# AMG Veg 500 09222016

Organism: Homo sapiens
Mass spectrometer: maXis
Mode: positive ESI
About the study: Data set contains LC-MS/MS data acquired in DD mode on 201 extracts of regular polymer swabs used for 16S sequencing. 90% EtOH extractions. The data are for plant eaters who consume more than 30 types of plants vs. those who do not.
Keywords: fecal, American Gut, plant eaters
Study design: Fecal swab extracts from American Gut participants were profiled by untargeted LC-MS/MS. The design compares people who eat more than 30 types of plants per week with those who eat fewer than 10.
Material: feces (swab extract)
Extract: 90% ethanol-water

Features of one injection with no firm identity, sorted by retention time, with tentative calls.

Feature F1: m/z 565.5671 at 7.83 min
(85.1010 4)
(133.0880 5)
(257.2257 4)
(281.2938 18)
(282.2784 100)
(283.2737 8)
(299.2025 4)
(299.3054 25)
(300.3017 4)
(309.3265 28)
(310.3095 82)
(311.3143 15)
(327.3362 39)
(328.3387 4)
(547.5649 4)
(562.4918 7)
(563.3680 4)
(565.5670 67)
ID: [M+H]+ of C36H72N2O2; a weak lead is N-[2-(hexadecanoylamino)ethyl]octadecanamide, CCCCCCCCCCCCCCCCCC(=O)NCCNC(=O)CCCCCCCCCCCCCCC or something close to it.
Candidates for C36H72N2O2 [M+H]+, with the chance of each: N-[2-(hexadecanoylamino)ethyl]octadecanamide, CCCCCCCCCCCCCCCCCC(=O)NCCNC(=O)CCCCCCCCCCCCCCC (0.50) | none of these (0.50)
Annotated peaks: 85.1010 C6H13+ | 281.2938 C18H37N2+ | 282.2784 C18H36NO+ | 283.2737 C17H35N2O+ | 299.3054 C18H39N2O+ | 309.3265 C20H41N2+ | 310.3095 C20H40NO+ | 327.3362 C20H43N2O+ | 565.5670 C36H73N2O2+ (precursor)

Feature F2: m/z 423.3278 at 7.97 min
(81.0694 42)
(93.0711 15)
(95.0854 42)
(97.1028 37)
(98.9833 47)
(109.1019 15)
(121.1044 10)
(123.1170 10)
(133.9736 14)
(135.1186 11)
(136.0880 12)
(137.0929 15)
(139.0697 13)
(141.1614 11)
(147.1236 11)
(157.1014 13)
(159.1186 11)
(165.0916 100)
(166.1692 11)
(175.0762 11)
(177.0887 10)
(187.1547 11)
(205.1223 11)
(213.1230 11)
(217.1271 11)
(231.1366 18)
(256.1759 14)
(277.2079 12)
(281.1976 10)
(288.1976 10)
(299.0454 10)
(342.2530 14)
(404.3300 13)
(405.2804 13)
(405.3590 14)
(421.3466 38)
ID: Tentative composition C29H43O2+.

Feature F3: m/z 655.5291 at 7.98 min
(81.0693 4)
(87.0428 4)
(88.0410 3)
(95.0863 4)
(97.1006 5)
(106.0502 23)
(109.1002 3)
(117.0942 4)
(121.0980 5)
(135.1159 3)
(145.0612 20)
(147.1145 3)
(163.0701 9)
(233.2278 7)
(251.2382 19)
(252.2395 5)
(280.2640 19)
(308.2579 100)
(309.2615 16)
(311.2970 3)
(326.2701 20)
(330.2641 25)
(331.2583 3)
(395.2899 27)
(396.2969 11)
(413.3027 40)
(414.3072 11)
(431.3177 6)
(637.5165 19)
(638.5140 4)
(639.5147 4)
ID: Ion C37H71N2O7+, likely [M+H]+ of C37H70N2O7; structure open. Class: Carboxylic acids and derivatives.
Candidates for C37H70N2O7 [M+H]+, with the chance of each: CC(C)CCCCCCCCCCCC(=O)OC(CCCCCCCCCCCC(C)C)CC(=O)NCC(=O)NC(CO)C(=O)O (0.30) | NAGlySer 15:0/17:0, CCCCCCCCCCCCCCC(=O)OC(CCCCCCCC)CCCCCCCC(=O)NCC(=O)NC(CO)C(=O)O (0.13) | none of these (0.57)
Annotated peaks: 97.1006 C7H13+ | 106.0502 C3H8NO3+ | 121.0980 C4H13N2O2+ | 145.0612 C5H9N2O3+ | 251.2382 C17H31O+ | 280.2640 C18H34NO+ | 308.2579 C19H34NO2+ | 326.2701 C19H36NO3+ | 330.2641 C18H36NO4+ | 395.2899 C22H39N2O4+ | 396.2969 C19H42NO7+ | 413.3027 C22H41N2O5+ | 637.5165 C37H69N2O6+ (loss of H2O)

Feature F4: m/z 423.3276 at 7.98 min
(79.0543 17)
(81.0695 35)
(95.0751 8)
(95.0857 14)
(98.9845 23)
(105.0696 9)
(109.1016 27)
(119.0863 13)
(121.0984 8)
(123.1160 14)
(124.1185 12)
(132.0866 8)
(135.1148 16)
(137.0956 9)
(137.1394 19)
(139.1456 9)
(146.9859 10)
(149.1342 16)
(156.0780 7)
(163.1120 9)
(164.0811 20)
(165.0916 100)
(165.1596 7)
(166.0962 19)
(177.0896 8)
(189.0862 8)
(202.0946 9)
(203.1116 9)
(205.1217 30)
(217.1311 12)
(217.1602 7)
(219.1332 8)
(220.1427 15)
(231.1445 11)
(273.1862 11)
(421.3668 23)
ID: The ion is C29H43O2+. This scan alone may not settle the call.
Candidates, with the chance of each: Vatiquinone, CC(C)=CCCC(C)=CCCC(C)=CCCC(C)(O)CCC1=C(C)C(=O)C(C)=C(C)C1=O as [M+H-H2O]+ (0.42) | CC(C)=CCCC(C)=CC=CC(C)=CCCC1(C)CCc2c(C)c(O)c(C)c(C)c2O1 as [M+H]+ (0.12) | none of these (0.46)
Annotated peaks: 79.0543 C6H7+ | 81.0695 C6H9+ | 95.0857 C7H11+ | 105.0696 C8H9+ | 109.1016 C8H13+ | 119.0863 C9H11+ | 123.1160 C9H15+ | 137.0956 C9H13O+ | 163.1120 C11H15O+ | 165.0916 C10H13O2+ | 205.1217 C13H17O2+ | 273.1862 C18H25O2+

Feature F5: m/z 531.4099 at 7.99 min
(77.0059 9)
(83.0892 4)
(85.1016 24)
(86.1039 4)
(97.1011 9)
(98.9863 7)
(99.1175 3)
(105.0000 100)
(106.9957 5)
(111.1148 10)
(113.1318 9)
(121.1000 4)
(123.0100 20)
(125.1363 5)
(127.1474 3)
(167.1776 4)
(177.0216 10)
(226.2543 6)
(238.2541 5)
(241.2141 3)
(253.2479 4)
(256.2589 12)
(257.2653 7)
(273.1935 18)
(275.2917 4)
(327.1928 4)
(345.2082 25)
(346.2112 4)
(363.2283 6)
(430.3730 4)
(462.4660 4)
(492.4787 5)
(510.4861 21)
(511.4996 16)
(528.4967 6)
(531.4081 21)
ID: [M+H]+ of C30H58O5S; probably CCCCCCCCCCCCOC(=O)CCSCCC(=O)OCCCCCCC(O)CCCCC or a near isomer. Class: Carboxylic acids and derivatives.
Annotated peaks: 77.0059 C2H5OS+ | 85.1016 C6H13+ | 97.1011 C7H13+ | 105.0000 C3H5O2S+ | 113.1318 C8H17+ | 177.0216 C6H9O4S+ | 345.2082 C18H33O4S+ | 531.4081 C30H59O5S+ (precursor)

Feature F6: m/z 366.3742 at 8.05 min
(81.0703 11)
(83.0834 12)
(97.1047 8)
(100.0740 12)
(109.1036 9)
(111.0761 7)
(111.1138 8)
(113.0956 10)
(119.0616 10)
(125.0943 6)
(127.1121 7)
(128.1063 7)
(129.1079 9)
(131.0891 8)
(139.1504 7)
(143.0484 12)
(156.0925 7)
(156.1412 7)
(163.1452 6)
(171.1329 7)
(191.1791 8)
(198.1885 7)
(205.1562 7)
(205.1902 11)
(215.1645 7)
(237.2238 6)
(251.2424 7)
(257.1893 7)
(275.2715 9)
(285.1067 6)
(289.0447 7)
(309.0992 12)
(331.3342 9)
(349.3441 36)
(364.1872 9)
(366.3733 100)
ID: The ion is C24H48NO+. This scan alone may not settle the call.

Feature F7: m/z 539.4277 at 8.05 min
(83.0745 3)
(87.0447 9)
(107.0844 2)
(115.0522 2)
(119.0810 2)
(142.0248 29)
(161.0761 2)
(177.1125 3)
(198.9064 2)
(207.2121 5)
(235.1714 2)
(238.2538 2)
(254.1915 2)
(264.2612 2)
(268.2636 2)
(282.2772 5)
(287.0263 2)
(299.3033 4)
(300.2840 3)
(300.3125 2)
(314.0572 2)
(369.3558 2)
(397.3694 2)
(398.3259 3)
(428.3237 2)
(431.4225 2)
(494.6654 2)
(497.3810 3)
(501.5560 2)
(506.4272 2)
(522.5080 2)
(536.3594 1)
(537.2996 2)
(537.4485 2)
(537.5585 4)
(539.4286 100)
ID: By mass alone: 119.0810 C4H11N2O2+, 87.0447 C4H7O2+.

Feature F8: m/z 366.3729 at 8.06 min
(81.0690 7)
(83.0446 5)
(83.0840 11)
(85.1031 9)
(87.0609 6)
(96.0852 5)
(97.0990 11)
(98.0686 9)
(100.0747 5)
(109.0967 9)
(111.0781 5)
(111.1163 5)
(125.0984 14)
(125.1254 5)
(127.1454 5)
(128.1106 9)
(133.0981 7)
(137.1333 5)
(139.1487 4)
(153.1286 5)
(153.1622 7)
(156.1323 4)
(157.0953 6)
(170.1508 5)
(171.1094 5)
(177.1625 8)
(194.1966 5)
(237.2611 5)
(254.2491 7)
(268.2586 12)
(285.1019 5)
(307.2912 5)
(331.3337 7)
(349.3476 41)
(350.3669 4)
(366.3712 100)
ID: Likely the lipid FA 24:1 amide (C24H47NO, [M+H]+).

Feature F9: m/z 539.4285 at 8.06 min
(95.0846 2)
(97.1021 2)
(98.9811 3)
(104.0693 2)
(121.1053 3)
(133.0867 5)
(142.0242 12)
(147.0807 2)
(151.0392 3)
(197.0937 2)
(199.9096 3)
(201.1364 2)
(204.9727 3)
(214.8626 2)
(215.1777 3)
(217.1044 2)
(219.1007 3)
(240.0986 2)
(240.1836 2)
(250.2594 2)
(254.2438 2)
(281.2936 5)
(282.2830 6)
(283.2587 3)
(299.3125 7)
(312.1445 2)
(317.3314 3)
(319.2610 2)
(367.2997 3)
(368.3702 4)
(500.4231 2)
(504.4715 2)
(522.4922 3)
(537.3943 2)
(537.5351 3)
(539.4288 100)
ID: By mass alone: 133.0867 C6H13O3+, 97.1021 C7H13+, 95.0846 C7H11+.

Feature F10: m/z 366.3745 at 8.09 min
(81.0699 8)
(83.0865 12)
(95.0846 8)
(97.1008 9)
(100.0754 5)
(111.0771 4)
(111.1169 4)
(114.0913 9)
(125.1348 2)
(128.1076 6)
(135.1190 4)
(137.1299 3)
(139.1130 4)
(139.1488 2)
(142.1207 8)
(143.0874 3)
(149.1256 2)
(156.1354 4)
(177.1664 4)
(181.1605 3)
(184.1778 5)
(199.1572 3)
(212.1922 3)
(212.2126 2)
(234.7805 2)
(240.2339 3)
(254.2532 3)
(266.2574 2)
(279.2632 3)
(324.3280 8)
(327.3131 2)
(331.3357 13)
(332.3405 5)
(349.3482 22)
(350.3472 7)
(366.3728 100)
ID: Likely the lipid FA 24:1 amide (C24H47NO, [M+H]+).
Annotated peaks: 81.0699 C6H9+ | 95.0846 C7H11+ | 97.1008 C7H13+ | 100.0754 C5H10NO+ | 111.1169 C8H15+ | 114.0913 C6H12NO+ | 128.1076 C7H14NO+ | 139.1488 C10H19+ | 324.3280 C21H42NO+ (loss of C3H6) | 331.3357 C24H43+ (loss of H2O + NH3) | 349.3482 C24H45O+ (loss of NH3) | 366.3728 C24H48NO+ (precursor)

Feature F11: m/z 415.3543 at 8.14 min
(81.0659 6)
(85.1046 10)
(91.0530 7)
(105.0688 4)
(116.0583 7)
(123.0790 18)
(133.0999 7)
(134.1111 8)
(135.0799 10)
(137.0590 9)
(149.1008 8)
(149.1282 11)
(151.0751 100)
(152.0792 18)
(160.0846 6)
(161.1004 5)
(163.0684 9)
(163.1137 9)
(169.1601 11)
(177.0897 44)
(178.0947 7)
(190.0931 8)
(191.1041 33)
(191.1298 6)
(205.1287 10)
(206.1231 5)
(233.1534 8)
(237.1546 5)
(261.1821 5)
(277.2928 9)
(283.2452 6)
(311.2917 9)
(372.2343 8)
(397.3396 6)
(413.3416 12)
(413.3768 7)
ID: Tentative composition C28H47O2+. This scan alone may not settle the call.

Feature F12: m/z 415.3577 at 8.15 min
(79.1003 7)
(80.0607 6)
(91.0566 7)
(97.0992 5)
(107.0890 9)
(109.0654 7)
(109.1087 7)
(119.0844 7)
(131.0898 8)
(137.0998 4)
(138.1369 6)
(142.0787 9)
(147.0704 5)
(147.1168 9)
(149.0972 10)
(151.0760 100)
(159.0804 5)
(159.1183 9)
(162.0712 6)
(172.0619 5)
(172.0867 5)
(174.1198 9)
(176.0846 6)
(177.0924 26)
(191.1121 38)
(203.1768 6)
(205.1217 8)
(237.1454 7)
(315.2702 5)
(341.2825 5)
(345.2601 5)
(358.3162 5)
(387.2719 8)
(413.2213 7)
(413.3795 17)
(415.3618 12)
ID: Tentative composition C28H47O2+. Class: Prenol lipids.
Candidates for C28H46O2 [M+H]+, with the chance of each: CC(=CCCC1(C)CCc2cc(O)c(C)c(C)c2O1)CCCC(C)CCCC(C)C (0.14) | dehydro-gamma-tocopherol, Cc1c(O)cc2c(c1C)OC(C)(CCCC(C)CCCC(C)CCCC(C)C)C=C2 (0.10) | CC(C)=CCCC(C)CCCC(C)CCCC1(C)CCc2cc(O)c(C)c(C)c2O1 (0.08) | CC(=CCCC1(C)CCc2c(C)c(O)cc(C)c2O1)CCCC(C)CCCC(C)C (0.05) | CC(=CCCC(C)CCCC1(C)CCc2cc(O)c(C)c(C)c2O1)CCCC(C)C (0.05) | none of these (0.58)
Annotated peaks: 109.0654 C7H9O+ | 147.1168 C11H15+ | 151.0760 C9H11O2+ | 159.0804 C11H11O+ | 205.1217 C13H17O2+ | 341.2825 C24H37O+ (loss of C4H10O) | 415.3618 C28H47O2+ (precursor)

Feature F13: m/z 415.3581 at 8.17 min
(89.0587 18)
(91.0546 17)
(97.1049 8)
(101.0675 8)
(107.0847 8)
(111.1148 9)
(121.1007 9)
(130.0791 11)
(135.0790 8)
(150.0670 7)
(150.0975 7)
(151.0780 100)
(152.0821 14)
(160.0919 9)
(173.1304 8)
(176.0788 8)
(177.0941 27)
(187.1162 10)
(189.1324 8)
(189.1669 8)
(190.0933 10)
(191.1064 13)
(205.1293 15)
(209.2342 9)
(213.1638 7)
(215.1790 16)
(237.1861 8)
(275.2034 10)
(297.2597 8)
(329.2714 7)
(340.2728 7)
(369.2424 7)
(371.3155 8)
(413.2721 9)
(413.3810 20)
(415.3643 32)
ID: Tentative composition C28H47O2+. This scan alone may not settle the call. Much of the strong signal is not assigned to this ion.

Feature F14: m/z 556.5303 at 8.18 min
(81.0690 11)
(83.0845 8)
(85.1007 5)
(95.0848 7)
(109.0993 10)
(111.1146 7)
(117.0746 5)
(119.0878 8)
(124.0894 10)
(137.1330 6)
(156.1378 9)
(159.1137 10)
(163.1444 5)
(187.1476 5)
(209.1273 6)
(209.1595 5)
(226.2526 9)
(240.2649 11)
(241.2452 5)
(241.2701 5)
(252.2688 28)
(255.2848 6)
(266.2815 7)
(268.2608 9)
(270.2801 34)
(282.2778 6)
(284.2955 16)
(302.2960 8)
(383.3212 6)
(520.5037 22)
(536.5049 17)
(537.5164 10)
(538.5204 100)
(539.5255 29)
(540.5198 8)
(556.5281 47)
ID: Ion C34H70NO4+, likely [M+H]+ of C34H69NO4; structure open.
Annotated peaks: 81.0690 C6H9+ | 83.0845 C6H11+ | 85.1007 C6H13+ | 95.0848 C7H11+ | 137.1330 C10H17+ | 156.1378 C9H18NO+ | 187.1476 C14H19+ | 226.2526 C15H32N+ | 252.2688 C17H34N+ | 270.2801 C17H36NO+ | 282.2778 C18H36NO+ | 284.2955 C18H38NO+ | 538.5204 C34H68NO3+ (loss of H2O) | 556.5281 C34H70NO4+ (precursor)

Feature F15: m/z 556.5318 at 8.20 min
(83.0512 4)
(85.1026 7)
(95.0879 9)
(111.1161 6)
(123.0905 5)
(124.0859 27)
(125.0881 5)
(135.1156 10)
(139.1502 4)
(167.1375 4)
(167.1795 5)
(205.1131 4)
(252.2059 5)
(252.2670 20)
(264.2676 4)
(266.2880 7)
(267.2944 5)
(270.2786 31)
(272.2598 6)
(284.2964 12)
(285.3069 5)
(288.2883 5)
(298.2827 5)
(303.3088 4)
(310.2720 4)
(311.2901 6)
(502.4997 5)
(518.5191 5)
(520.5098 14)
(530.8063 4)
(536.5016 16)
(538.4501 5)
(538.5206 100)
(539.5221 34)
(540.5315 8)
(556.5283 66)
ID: Ion C34H70NO4+, likely [M+H]+ of C34H69NO4; structure open. Class: Sphingolipids.
Annotated peaks: 111.1161 C8H15+ | 167.1795 C12H23+ | 264.2676 C18H34N+ | 270.2786 C17H36NO+ | 272.2598 C16H34NO2+ | 284.2964 C18H38NO+ | 288.2883 C17H38NO2+ | 502.4997 C34H64NO+ (loss of 3 H2O) | 520.5098 C34H66NO2+ (loss of 2 H2O) | 538.5206 C34H68NO3+ (loss of H2O) | 556.5283 C34H70NO4+ (precursor)

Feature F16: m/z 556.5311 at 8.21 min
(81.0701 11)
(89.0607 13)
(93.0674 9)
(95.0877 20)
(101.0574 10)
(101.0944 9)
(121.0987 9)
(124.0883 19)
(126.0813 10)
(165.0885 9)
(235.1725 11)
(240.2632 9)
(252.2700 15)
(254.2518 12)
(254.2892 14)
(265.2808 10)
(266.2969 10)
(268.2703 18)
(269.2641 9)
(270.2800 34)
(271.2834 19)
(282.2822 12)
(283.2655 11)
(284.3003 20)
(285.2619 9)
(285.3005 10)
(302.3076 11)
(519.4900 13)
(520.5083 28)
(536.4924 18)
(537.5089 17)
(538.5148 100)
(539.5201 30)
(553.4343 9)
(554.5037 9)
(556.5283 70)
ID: Tentative composition C34H70NO4+.
